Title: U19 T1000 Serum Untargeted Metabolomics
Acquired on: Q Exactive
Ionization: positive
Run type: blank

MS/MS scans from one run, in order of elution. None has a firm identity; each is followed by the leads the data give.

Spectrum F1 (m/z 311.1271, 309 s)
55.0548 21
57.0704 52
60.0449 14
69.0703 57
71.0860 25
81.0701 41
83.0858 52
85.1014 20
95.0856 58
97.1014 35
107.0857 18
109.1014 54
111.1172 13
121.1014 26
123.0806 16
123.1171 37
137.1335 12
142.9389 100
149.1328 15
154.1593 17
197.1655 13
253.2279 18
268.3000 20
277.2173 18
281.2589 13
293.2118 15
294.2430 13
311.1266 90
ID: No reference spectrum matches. Formula: undetermined. Low-mass fragments fit 154.1593 C10H20N+, 149.1328 C11H17+, 123.1171 C9H15+, 121.1014 C9H13+, 111.1172 C8H15+, 109.1014 C8H13+, 107.0857 C8H11+, 97.1014 C7H13+, 95.0856 C7H11+, 85.1014 C6H13+, 83.0858 C6H11+, 81.0701 C6H9+, 71.0860 C5H11+, 69.0703 C5H9+, 60.0449 C2H6NO+, 57.0704 C4H9+, 55.0548 C4H7+.

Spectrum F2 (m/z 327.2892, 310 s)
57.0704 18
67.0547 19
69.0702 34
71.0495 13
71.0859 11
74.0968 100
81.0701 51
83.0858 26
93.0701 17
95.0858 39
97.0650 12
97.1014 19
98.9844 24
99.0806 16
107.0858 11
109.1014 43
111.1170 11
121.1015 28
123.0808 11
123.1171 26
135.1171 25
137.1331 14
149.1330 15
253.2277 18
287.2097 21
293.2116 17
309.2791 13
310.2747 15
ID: Composition C20H39O3+; not identified further. (p = 0.99).
Assigned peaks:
  309.2791 C20H37O2+ (H2O lost)
  149.1330 C11H17+ (C9H22O3 lost)
  137.1331 C10H17+ (C10H22O3 lost)
  135.1171 C10H15+ (C10H24O3 lost)
  123.1171 C9H15+
  121.1015 C9H13+
  111.1170 C8H15+
  109.1014 C8H13+
  107.0858 C8H11+
  99.0806 C6H11O+
  97.1014 C7H13+
  97.0650 C6H9O+
  95.0858 C7H11+
  93.0701 C7H9+
  83.0858 C6H11+
  81.0701 C6H9+
  71.0859 C5H11+
  71.0495 C4H7O+
  69.0702 C5H9+
  67.0547 C5H7+
  57.0704 C4H9+

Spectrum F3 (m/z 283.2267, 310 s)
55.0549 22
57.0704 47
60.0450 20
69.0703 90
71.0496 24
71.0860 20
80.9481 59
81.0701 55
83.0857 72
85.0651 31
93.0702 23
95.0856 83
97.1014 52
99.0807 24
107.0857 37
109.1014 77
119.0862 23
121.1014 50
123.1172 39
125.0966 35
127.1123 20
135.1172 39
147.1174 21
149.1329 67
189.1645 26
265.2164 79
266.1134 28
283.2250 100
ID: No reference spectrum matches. Formula: undetermined. Neutral losses: H2O to 265.2164. Low-mass fragments fit 149.1329 C11H17+, 135.1172 C10H15+, 127.1123 C8H15O+, 125.0966 C8H13O+, 123.1172 C9H15+, 121.1014 C9H13+, 109.1014 C8H13+, 107.0857 C8H11+, 99.0807 C6H11O+, 97.1014 C7H13+, 95.0856 C7H11+, 93.0702 C7H9+, 85.0651 C5H9O+, 83.0857 C6H11+, 81.0701 C6H9+, 71.0860 C5H11+, 71.0496 C4H7O+, 69.0703 C5H9+, 60.0450 C2H6NO+, 57.0704 C4H9+, 55.0549 C4H7+.

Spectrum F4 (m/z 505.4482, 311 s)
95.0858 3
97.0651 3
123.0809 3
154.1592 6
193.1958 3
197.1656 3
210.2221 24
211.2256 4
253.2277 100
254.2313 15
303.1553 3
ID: The ion at 253.2277 would be the monomer if this is a proton-bound dimer. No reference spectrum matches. Formula candidates: C30H57N4O2+ (score 0.15, explains 75%). Low-mass fragments fit 154.1592 C10H20N+.

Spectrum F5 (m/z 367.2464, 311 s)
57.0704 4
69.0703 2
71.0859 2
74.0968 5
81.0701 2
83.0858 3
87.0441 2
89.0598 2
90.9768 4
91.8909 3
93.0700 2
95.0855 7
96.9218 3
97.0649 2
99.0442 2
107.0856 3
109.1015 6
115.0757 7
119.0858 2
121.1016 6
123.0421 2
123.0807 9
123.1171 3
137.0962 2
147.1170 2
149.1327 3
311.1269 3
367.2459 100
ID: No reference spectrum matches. Formula: undetermined. Low-mass fragments fit 149.1327 C11H17+, 147.1170 C11H15+, 137.0962 C9H13O+, 123.1171 C9H15+, 121.1016 C9H13+, 119.0858 C9H11+, 115.0757 C6H11O2+, 109.1015 C8H13+, 107.0856 C8H11+, 99.0442 C5H7O2+, 97.0649 C6H9O+, 95.0855 C7H11+, 93.0700 C7H9+, 89.0598 C4H9O2+, 87.0441 C4H7O2+, 83.0858 C6H11+, 81.0701 C6H9+, 74.0968 C4H12N+, 71.0859 C5H11+, 69.0703 C5H9+, 57.0704 C4H9+.

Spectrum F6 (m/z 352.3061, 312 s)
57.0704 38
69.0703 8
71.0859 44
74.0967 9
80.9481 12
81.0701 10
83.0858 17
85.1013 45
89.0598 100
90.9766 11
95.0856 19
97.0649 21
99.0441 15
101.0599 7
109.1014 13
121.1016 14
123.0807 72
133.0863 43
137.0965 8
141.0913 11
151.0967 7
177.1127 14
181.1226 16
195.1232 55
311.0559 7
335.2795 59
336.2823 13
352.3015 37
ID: [M+NH4]+ of C18H38O5; a weak lead is 2-[2-[2-(2-decoxyethoxy)ethoxy]ethoxy]ethanol, CCCCCCCCCCOCCOCCOCCOCCO or something close to it. (p = 0.56).
Assigned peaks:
  335.2795 C18H39O5+ (NH3 lost)
  195.1232 C8H19O5+ (C10H23N lost)
  181.1226 C11H17O2+ (C7H25NO3 lost)
  151.0967 C6H15O4+
  141.0913 C8H13O2+
  137.0965 C9H13O+
  121.1016 C9H13+
  109.1014 C8H13+
  101.0599 C5H9O2+
  99.0441 C5H7O2+
  97.0649 C6H9O+
  95.0856 C7H11+
  85.1013 C6H13+
  83.0858 C6H11+
  81.0701 C6H9+
  71.0859 C5H11+
  69.0703 C5H9+
  57.0704 C4H9+
Possible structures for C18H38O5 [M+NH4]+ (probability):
  0.56 2-[2-[2-(2-decoxyethoxy)ethoxy]ethoxy]ethanol, CCCCCCCCCCOCCOCCOCCOCCO
  0.07 2-[2-[2-[2-(8-methylnonoxy)ethoxy]ethoxy]ethoxy]ethanol, CC(C)CCCCCCCOCCOCCOCCOCCO
  0.37 not listed

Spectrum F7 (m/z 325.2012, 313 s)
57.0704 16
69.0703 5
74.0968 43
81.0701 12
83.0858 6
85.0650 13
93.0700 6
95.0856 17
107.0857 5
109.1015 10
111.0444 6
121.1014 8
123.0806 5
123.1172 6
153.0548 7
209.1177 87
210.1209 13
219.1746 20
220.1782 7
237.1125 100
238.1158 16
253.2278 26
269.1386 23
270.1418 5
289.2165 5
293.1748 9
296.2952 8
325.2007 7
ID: Tentative composition C18H29O5+. (p = 0.57).
Assigned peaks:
  325.2007 C18H29O5+ (precursor)
  293.1748 C17H25O4+ (CH4O lost)
  269.1386 C14H21O5+ (C4H8 lost)
  237.1125 C13H17O4+ (C5H12O lost)
  219.1746 C15H23O+ (C3H6O4 lost)
  209.1177 C12H17O3+ (C6H12O2 lost)
  153.0548 C8H9O3+ (C10H20O2 lost)
  123.1172 C9H15+
  121.1014 C9H13+
  111.0444 C6H7O2+
  109.1015 C8H13+
  107.0857 C8H11+
  95.0856 C7H11+
  93.0700 C7H9+
  85.0650 C5H9O+
  83.0858 C6H11+
  81.0701 C6H9+
  69.0703 C5H9+
  57.0704 C4H9+

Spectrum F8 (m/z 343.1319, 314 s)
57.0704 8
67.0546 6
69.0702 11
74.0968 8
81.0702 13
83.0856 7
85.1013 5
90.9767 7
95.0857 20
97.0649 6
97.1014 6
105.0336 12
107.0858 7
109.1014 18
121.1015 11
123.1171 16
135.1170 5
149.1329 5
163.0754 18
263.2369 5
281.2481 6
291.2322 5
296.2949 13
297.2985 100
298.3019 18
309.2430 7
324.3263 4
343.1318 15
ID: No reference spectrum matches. Formula: undetermined. Low-mass fragments fit 135.1170 C10H15+, 123.1171 C9H15+, 121.1015 C9H13+, 109.1014 C8H13+, 107.0858 C8H11+, 97.1014 C7H13+, 97.0649 C6H9O+, 95.0857 C7H11+, 83.0856 C6H11+, 81.0702 C6H9+, 74.0968 C4H12N+, 69.0702 C5H9+, 67.0546 C5H7+, 57.0704 C4H9+.
